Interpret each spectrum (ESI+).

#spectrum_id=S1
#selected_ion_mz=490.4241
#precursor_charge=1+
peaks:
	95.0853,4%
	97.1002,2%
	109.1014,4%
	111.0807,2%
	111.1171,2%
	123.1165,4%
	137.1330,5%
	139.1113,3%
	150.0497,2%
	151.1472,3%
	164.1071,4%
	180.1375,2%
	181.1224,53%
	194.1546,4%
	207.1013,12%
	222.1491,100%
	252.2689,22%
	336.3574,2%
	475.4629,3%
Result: Tentative composition C31H56NO3+. This scan alone may not settle the call. RT 58.0 min.
Peak assignments: m/z 109.1014 C8H13+ | m/z 123.1165 C9H15+ | m/z 137.1330 C10H17+ | m/z 164.1071 C10H14NO+ | m/z 181.1224 C11H17O2+ | m/z 207.1013 C12H15O3+ | m/z 222.1491 C13H20NO2+ | m/z 252.2689 C17H34N+

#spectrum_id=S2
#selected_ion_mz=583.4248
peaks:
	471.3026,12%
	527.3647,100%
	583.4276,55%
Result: Tentative composition C37H60O3P+. This scan alone may not settle the call. RT 57.7 min.
Peak assignments: m/z 471.3026 C29H44O3P+ (loss of C8H16) | m/z 527.3647 C33H52O3P+ (loss of C4H8) | m/z 583.4276 C37H60O3P+ precursor
Chance of each structure for C37H59O3P [M+H]+: CCCCC(CC)COP1Oc2c(cc(C(C)(C)C)cc2C(C)(C)C)Cc2cc(C(C)(C)C)cc(C(C)(C)C)c2O1 (0.10) | CCCCCCCCOP1Oc2c(cc(C(C)(C)C)cc2C(C)(C)C)Cc2cc(C(C)(C)C)cc(C(C)(C)C)c2O1 (0.06) | something else (0.84)

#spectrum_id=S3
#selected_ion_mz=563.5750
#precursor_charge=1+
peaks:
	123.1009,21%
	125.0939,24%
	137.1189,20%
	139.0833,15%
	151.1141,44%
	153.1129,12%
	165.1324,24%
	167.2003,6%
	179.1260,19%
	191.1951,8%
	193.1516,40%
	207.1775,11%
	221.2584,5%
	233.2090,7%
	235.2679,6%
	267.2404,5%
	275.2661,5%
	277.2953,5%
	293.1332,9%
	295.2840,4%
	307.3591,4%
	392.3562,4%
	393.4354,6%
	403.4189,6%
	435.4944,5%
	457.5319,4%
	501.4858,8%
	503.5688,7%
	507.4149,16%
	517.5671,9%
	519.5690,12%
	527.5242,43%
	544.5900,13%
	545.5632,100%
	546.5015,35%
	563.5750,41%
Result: Tentative composition C38H75O2+. Some main peaks are unassigned, so the spectrum may be mixed. RT 57.9 min.

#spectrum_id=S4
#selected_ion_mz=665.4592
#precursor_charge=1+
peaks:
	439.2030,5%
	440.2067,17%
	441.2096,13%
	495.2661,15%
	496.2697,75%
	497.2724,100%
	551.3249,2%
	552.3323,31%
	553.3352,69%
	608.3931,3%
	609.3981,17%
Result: Tentative composition C42H64O4P+. What was isolated is the M+2 isotope of that ion. RT 59.0 min.

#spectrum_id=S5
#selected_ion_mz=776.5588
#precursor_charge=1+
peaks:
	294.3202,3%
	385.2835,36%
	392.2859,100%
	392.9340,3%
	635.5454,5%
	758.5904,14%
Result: Tentative composition C45H79NO7P+. RT 58.2 min.

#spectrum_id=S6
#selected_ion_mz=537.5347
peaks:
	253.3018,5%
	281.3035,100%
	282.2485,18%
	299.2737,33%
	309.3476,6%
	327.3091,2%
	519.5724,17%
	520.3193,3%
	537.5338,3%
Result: Ion formula C34H69N2O2+; adduct and structure open. This scan alone may not settle the call. Some main peaks are unassigned, so the spectrum may be mixed. RT 57.9 min.

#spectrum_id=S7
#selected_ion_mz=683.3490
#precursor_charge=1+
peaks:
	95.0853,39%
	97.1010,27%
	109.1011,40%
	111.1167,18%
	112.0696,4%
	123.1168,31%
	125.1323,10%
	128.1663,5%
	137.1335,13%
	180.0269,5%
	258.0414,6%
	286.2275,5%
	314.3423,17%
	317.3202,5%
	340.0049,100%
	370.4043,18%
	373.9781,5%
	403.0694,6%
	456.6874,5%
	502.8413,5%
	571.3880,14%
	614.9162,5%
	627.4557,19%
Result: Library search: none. Formula: undetermined. Fragments with one fitting formula: 125.1323 C9H17+, 123.1168 C9H15+, 111.1167 C8H15+, 109.1011 C8H13+, 97.1010 C7H13+, 95.0853 C7H11+. RT 58.3 min.

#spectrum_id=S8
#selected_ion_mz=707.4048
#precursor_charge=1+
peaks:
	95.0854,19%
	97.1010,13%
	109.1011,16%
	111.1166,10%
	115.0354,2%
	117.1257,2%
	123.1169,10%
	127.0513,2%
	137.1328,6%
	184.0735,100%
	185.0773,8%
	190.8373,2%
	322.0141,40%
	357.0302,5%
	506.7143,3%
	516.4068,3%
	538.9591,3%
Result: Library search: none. Formula: undetermined. Fragments with one fitting formula: 137.1328 C10H17+, 123.1169 C9H15+, 111.1166 C8H15+, 109.1011 C8H13+, 97.1010 C7H13+, 95.0854 C7H11+. RT 58.5 min.

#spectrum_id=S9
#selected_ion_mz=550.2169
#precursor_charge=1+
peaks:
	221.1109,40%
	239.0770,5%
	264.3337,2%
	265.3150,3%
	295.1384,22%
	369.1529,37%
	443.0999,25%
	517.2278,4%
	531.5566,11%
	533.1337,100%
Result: Likely siloxane background ion. This scan alone may not settle the call. RT 59.1 min.

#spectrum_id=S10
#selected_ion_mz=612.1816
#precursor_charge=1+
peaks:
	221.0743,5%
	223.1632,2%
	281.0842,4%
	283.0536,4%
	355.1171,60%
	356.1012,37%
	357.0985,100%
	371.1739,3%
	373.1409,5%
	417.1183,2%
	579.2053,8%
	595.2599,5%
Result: Likely siloxane background ion. This scan alone may not settle the call. RT 58.9 min.

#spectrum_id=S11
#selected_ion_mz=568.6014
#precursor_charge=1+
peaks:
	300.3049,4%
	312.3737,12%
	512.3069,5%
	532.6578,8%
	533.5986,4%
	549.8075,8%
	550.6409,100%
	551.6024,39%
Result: Tentative composition C37H78NO2+. RT 57.7 min.

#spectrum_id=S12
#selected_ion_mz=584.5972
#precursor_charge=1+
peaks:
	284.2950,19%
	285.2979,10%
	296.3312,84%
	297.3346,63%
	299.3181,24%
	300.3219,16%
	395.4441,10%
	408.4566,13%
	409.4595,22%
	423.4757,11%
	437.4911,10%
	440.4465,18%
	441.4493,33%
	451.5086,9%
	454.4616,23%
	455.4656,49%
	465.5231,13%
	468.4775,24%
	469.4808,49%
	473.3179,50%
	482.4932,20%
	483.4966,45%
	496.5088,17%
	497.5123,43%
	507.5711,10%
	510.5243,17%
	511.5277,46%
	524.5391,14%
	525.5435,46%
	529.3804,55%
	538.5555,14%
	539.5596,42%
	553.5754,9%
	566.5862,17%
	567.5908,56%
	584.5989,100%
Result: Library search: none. Formula: undetermined. Neutral losses: H2O to 566.5862, C2H6O to 538.5555. RT 58.1 min.

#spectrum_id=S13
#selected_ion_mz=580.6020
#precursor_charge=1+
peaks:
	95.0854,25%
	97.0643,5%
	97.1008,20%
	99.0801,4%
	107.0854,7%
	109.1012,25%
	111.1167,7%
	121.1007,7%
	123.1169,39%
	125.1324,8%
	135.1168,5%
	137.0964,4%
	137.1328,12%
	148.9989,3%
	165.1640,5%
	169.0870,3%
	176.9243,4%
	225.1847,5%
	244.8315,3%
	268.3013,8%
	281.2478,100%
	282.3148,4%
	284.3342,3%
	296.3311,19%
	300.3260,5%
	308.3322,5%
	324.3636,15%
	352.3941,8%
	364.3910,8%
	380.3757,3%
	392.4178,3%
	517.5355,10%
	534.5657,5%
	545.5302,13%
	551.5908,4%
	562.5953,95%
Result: Likely formula C38H77NO2 ([M+H]+, ion C38H78NO2+). RT 58.1 min.
Peak assignments: m/z 95.0854 C7H11+ | m/z 97.0643 C6H9O+ | m/z 97.1008 C7H13+ | m/z 99.0801 C6H11O+ | m/z 107.0854 C8H11+ | m/z 109.1012 C8H13+ | m/z 111.1167 C8H15+ | m/z 121.1007 C9H13+ | m/z 123.1169 C9H15+ | m/z 125.1324 C9H17+ | m/z 135.1168 C10H15+ | m/z 137.0964 C9H13O+ | m/z 137.1328 C10H17+ | m/z 165.1640 C12H21+ | m/z 225.1847 C14H25O2+ | m/z 281.2478 C18H33O2+ | m/z 296.3311 C20H42N+ | m/z 300.3260 C19H42NO+ | m/z 308.3322 C21H42N+ | m/z 324.3636 C22H46N+ | m/z 352.3941 C24H50N+ | m/z 517.5355 C36H69O+ (loss of C2H9NO)

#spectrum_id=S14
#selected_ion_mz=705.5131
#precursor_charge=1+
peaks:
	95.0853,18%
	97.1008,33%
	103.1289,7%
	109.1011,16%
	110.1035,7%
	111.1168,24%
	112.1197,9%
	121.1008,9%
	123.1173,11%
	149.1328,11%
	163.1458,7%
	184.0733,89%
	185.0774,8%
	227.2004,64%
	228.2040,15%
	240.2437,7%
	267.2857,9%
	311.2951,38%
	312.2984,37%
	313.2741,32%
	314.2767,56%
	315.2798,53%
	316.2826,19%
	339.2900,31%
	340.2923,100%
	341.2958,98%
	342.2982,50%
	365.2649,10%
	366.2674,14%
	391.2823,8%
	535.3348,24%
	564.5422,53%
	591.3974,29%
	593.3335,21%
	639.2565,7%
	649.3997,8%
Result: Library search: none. Formula: undetermined. Fragments with one fitting formula: 149.1328 C11H17+, 123.1173 C9H15+, 121.1008 C9H13+, 111.1168 C8H15+, 109.1011 C8H13+, 97.1008 C7H13+, 95.0853 C7H11+. RT 58.2 min.

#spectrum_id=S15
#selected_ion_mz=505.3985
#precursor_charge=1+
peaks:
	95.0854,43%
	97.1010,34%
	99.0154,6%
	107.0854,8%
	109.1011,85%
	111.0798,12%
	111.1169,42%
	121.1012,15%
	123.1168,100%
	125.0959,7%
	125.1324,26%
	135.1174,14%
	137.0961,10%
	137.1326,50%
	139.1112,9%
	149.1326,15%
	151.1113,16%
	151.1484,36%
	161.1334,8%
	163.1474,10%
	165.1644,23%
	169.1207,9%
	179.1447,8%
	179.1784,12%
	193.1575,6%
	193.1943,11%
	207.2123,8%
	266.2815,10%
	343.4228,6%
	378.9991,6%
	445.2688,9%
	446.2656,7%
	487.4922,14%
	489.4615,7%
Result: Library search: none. Formula: undetermined. Fragments with one fitting formula: 165.1644 C12H21+, 163.1474 C12H19+, 151.1484 C11H19+, 149.1326 C11H17+, 137.1326 C10H17+, 137.0961 C9H13O+, 135.1174 C10H15+, 125.1324 C9H17+, 123.1168 C9H15+, 121.1012 C9H13+, 111.1169 C8H15+, 109.1011 C8H13+, 107.0854 C8H11+, 97.1010 C7H13+, 95.0854 C7H11+. RT 58.5 min.

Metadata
Species: Homo sapiens
Mass spectrometer: LTQ Orbitrap Velos
This injection: extract: MPLEx chloroform phase (lipids); treatment: icMERS-CoV infection; material: primary human microvascular endothelial cells; time: 36 h; method: lipidomics, positive mode, HSS T3 column, LTQ Orbitrap Velos
Dataset: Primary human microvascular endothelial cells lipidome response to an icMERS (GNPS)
